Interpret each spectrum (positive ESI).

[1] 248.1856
* mz 60.0449 abund 81 C2H6NO+
* mz 67.0546 abund 12 C5H7+
* mz 81.0701 abund 17 C6H9+
* mz 84.0446 abund 90 C4H6NO+
* mz 91.0543 abund 100 C7H7+
* mz 92.0576 abund 12
* mz 93.0700 abund 14 C7H9+
* mz 95.0856 abund 14 C7H11+
* mz 102.0551 abund 41 C4H8NO2+
* mz 121.0649 abund 23 C8H9O+
* mz 129.0658 abund 51
* mz 130.0500 abund 50 C5H8NO3+
* mz 136.0758 abund 49 C8H10NO+
* mz 145.0648 abund 12
* mz 173.0599 abund 29
* mz 182.1541 abund 15 C11H20NO+ (loss of CH6O3)
* mz 185.0599 abund 31
* mz 194.1541 abund 45 C12H20NO+ (loss of 3 H2O)
* mz 212.1647 abund 37 C12H22NO2+ (loss of 2 H2O)
* mz 213.0549 abund 14
* mz 230.1752 abund 61 C12H24NO3+ (loss of H2O)
* mz 248.1857 abund 97 C12H26NO4+ precursor
-> A weak lead: SPB 12:1;O4, C12H25NO4, [M+H]+. RT = 130 s

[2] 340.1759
* mz 60.0813 abund 11 C3H10N+
* mz 85.0286 abund 100 C4H5O2+
* mz 105.0700 abund 15 C8H9+
* mz 119.0493 abund 5 C8H7O+
* mz 133.0649 abund 34 C9H9O+
* mz 141.0183 abund 4
* mz 144.1020 abund 5 C7H14NO2+
* mz 151.0755 abund 8 C9H11O2+
* mz 161.0599 abund 18 C10H9O2+
* mz 164.0708 abund 27 C9H10NO2+
* mz 179.0703 abund 6 C10H11O3+
* mz 235.0966 abund 5 C13H15O4+
* mz 263.0915 abund 3
* mz 281.1016 abund 10 C14H17O6+ (loss of C3H9N)
* mz 340.1759 abund 56 C17H26NO6+ precursor
-> A weak lead: CAR 10:4;O2, C17H25NO6, [M+H]+. RT = 130 s

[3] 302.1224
* mz 60.0813 abund 20
* mz 70.0655 abund 19
* mz 81.0701 abund 38 C6H9+
* mz 85.0286 abund 80 C4H5O2+
* mz 95.0856 abund 8 C7H11+
* mz 99.0806 abund 100 C6H11O+
* mz 109.0649 abund 18 C7H9O+
* mz 113.0235 abund 9 C5H5O3+
* mz 114.0551 abund 20
* mz 116.0707 abund 19
* mz 130.0652 abund 9
* mz 132.0809 abund 18
* mz 133.0649 abund 7 C9H9O+
* mz 138.0915 abund 43
* mz 139.0949 abund 6
* mz 141.0183 abund 38 C6H5O4+
* mz 144.0809 abund 13
* mz 159.0291 abund 13 C6H7O5+
* mz 159.0917 abund 85
* mz 170.0602 abund 23 C11H8NO+
* mz 243.1232 abund 11 C12H19O5+ (loss of CHNO2)
* mz 285.1231 abund 43
-> Ion formula probably C13H20NO7+. RT = 130 s

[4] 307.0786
* mz 81.0701 abund 10 C6H9+
* mz 88.0394 abund 7
* mz 91.0544 abund 7 C7H7+
* mz 93.0701 abund 9 C7H9+
* mz 94.0323 abund 6
* mz 95.0857 abund 22 C7H11+
* mz 107.0856 abund 8 C8H11+
* mz 109.1014 abund 13 C8H13+
* mz 120.9956 abund 16
* mz 122.0966 abund 7
* mz 123.1169 abund 20 C9H15+
* mz 130.0501 abund 11
* mz 133.1013 abund 16 C10H13+
* mz 138.0221 abund 51
* mz 151.1120 abund 21 C10H15O+
* mz 169.1219 abund 11
* mz 179.1067 abund 7 C11H15O2+
* mz 181.0109 abund 26 C6H6NaO5+
* mz 182.1178 abund 21
* mz 199.0214 abund 100 C6H8NaO6+
* mz 225.1122 abund 7
* mz 307.0780 abund 17 C13H16NaO7+ precursor
-> Likely formula C13H16O7 ([M+Na]+, ion C13H16NaO7+). Another ion of the same compound would help confirm this. RT = 130 s

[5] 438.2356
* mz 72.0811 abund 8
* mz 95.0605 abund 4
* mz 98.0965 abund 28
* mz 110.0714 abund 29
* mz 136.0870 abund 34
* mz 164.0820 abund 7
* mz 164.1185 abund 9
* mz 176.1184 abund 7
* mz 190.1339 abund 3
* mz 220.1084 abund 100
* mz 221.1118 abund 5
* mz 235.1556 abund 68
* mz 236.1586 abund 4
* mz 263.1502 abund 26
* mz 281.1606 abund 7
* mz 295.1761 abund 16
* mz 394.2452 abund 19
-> Mass differences fit CO2 to 394.2452, C8H13NO5 to 235.1556. Fragments with one fitting formula: 136.0870 C7H10N3+, 98.0965 C6H12N+, 72.0811 C4H10N+. RT = 131 s

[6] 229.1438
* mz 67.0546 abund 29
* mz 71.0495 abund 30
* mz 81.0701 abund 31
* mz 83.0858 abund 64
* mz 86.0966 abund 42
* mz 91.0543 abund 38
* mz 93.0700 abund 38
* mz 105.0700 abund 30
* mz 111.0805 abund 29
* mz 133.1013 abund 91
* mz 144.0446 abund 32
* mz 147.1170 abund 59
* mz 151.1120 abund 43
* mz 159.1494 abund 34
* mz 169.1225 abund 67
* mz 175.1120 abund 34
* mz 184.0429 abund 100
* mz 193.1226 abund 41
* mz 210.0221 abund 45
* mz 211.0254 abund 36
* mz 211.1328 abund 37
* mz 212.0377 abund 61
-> Mass differences fit H2O to 211.1328, 2 H2O to 193.1226, C2H4O2 to 169.1225, C6H10O4 to 83.0858. Fragments with one fitting formula: 151.1120 C10H15O+, 93.0700 C7H9+, 86.0966 C5H12N+, 83.0858 C6H11+, 81.0701 C6H9+, 71.0495 C4H7O+, 67.0546 C5H7+. RT = 132 s

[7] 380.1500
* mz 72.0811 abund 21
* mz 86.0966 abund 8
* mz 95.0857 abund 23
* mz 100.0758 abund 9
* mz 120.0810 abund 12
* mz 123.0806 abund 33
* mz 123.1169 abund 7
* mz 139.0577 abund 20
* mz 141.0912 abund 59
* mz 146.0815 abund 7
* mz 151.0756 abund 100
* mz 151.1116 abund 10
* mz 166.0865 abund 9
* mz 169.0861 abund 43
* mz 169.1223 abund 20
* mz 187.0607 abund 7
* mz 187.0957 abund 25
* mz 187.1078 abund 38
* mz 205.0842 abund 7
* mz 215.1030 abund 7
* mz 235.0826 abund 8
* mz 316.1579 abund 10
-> Fragments with one fitting formula: 146.0815 C6H12NO3+, 123.1169 C9H15+, 120.0810 C8H10N+, 95.0857 C7H11+, 86.0966 C5H12N+, 72.0811 C4H10N+. RT = 132 s

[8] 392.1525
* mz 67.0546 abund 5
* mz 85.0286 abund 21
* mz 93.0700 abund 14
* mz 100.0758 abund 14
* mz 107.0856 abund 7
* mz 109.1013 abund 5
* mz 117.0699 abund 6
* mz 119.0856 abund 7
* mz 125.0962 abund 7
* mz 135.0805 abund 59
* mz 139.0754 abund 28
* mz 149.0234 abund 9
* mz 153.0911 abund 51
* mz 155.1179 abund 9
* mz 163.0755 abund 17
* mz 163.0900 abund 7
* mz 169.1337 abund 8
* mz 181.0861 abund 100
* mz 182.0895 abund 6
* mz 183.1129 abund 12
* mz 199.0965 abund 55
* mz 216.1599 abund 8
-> Fragments with one fitting formula: 119.0856 C9H11+, 117.0699 C9H9+, 107.0856 C8H11+, 93.0700 C7H9+, 85.0286 C4H5O2+. RT = 133 s

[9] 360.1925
* mz 70.0655 abund 100 C4H8N+
* mz 85.0286 abund 7 C4H5O2+
* mz 86.0966 abund 7 C5H12N+
* mz 107.0856 abund 4
* mz 116.0707 abund 19 C5H10NO2+
* mz 120.0809 abund 36 C8H10N+
* mz 149.0963 abund 6 C10H13O+
* mz 167.1069 abund 4 C10H15O2+
* mz 184.0370 abund 7
* mz 201.1233 abund 5 C9H17N2O3+
* mz 213.1236 abund 60 C10H17N2O3+
* mz 214.1268 abund 3
* mz 217.1339 abund 37 C13H17N2O+
* mz 245.1286 abund 29 C14H17N2O2+
* mz 360.1913 abund 8 C19H26N3O4+ precursor
-> [M+H]+ of C19H25N3O4; probably Phe-Pro-Pro, NC(Cc1ccccc1)C(=O)N1CCCC1C(=O)N1CCCC1C(=O)O or a near isomer. Class: Polypeptides. RT = 133 s.
Ranked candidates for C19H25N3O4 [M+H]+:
- Phe-Pro-Pro, NC(Cc1ccccc1)C(=O)N1CCCC1C(=O)N1CCCC1C(=O)O: 74%
- not listed: 26%

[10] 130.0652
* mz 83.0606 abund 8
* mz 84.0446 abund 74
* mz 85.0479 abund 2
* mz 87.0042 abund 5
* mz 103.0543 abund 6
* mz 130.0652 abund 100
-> Ion formula probably C9H8N+. May be an in-source fragment. RT = 134 s

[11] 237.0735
* mz 85.0650 abund 8 C5H9O+
* mz 91.0544 abund 7 C7H7+
* mz 93.0700 abund 6 C7H9+
* mz 105.0700 abund 9 C8H9+
* mz 107.0491 abund 7 C7H7O+
* mz 111.0054 abund 21 C3H4NaO3+
* mz 130.0652 abund 23
* mz 133.0649 abund 21 C9H9O+
* mz 135.0805 abund 11 C9H11O+
* mz 137.0597 abund 6 C8H9O2+
* mz 149.0577 abund 13 C7H10NaO2+ (loss of C3H4O3)
* mz 150.0075 abund 6
* mz 159.1171 abund 8
* mz 161.0599 abund 8 C10H9O2+ (loss of H5NaO3)
* mz 176.0708 abund 8
* mz 177.0911 abund 10
* mz 179.0704 abund 17 C10H11O3+ (loss of H3NaO2)
* mz 191.1059 abund 10
* mz 201.1276 abund 6
* mz 219.1022 abund 8
* mz 219.1378 abund 10
* mz 237.0736 abund 100 C10H14NaO5+ precursor
-> Ion formula probably C10H14NaO5+. RT = 134 s

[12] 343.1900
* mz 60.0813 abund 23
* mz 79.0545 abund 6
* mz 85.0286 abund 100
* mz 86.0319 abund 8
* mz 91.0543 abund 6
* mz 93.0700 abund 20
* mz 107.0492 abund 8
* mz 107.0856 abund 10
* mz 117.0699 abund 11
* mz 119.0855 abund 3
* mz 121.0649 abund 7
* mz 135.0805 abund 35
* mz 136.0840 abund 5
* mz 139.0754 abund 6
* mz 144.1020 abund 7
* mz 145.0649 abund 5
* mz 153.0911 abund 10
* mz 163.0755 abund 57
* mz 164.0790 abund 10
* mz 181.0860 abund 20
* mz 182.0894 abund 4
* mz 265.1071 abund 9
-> Fragments with one fitting formula: 117.0699 C9H9+, 107.0856 C8H11+, 93.0700 C7H9+, 91.0543 C7H7+, 85.0286 C4H5O2+, 79.0545 C6H7+, 60.0813 C3H10N+. RT = 134 s

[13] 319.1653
* mz 60.0813 abund 16 C3H10N+ protonated trimethylamine
* mz 85.0286 abund 100 C4H5O2+ acylcarnitine marker
* mz 130.0653 abund 79 C9H8N+ indolylmethyl (quinolinium)
* mz 144.1021 abund 6 C7H14NO2+ (piece *C(CC(=O)[O-])C[N+](C)(C)C)
* mz 176.0708 abund 28 C10H10NO2+ (piece *OC(=O)Cc1c[nH]c2ccccc12)
* mz 260.0917 abund 15 C14H14NO4+ (loss of C3H9N)
* mz 319.1652 abund 70 C17H23N2O4+ precursor
-> [M+H]+ of C17H22N2O4, probably C[N+](C)(C)CC(CC(=O)[O-])OC(=O)Cc1c[nH]c2ccccc12. RT = 136 s.
Ranked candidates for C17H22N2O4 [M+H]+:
- C[N+](C)(C)CC(CC(=O)[O-])OC(=O)Cc1c[nH]c2ccccc12: 72%
- not listed: 28%

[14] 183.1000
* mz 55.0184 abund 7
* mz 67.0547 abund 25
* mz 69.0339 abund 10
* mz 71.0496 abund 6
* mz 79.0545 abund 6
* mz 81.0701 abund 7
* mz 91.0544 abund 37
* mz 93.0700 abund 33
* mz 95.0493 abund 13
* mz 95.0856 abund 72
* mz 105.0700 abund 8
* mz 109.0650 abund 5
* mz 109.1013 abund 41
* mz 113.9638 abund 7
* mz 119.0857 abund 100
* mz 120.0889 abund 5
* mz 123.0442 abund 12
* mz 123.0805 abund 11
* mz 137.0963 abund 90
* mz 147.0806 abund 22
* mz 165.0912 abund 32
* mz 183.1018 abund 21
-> Fragments with one fitting formula: 119.0857 C9H11+, 109.1013 C8H13+, 109.0650 C7H9O+, 105.0700 C8H9+, 95.0856 C7H11+, 93.0700 C7H9+, 91.0544 C7H7+, 81.0701 C6H9+, 79.0545 C6H7+, 71.0496 C4H7O+, 69.0339 C4H5O+. RT = 137 s

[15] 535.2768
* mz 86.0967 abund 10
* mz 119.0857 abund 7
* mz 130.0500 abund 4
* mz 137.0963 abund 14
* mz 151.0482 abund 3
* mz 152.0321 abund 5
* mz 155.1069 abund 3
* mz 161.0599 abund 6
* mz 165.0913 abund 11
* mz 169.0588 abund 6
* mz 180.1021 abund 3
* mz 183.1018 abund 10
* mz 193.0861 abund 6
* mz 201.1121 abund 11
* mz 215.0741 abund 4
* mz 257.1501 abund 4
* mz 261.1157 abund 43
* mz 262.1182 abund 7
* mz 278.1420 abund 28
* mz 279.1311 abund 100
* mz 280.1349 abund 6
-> Fragments with one fitting formula: 119.0857 C9H11+, 86.0967 C5H12N+. RT = 137 s

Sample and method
Organism or sample type: Homo sapiens
Mass spectrometer: Q Exactive
Preparation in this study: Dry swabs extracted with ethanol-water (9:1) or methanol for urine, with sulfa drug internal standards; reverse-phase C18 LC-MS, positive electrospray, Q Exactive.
Method: C18 positive ESI, Q Exactive
Material: urine
Clinical group: healthy
Extract: methanol
Title: Amerindians UrbanizationGradient
